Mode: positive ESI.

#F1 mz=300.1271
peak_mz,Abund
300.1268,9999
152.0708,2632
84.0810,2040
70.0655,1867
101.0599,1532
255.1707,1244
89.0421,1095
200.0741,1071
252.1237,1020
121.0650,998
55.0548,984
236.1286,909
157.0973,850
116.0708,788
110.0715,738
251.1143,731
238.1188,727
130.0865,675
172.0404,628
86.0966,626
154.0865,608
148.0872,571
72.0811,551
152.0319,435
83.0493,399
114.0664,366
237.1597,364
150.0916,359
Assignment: Neutral losses: CH4S to 252.1237. Low-mass fragments fit 154.0865 C8H12NO2+, 152.0708 C8H10NO2+, 150.0916 C9H12NO+, 148.0872 C8H10N3+, 130.0865 C6H12NO2+, 121.0650 C8H9O+, 116.0708 C5H10NO2+, 114.0664 C4H8N3O+, 110.0715 C5H8N3+, 101.0599 C5H9O2+, 86.0966 C5H12N+, 84.0810 C5H10N+, 83.0493 C5H7O+, 72.0811 C4H10N+, 70.0655 C4H8N+, 55.0548 C4H7+. Formula candidates: C14H22NO4S+, score 0.19. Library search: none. Retention 0.5 min.

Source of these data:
Sample origin: Mus musculus
Acquired on: Q Exactive
Study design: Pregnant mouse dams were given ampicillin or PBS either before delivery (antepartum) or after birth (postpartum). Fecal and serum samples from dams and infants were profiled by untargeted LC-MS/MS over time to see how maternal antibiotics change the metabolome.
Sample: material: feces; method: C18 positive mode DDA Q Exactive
Project: Maternal Infant Mouse Antibiotics
Repository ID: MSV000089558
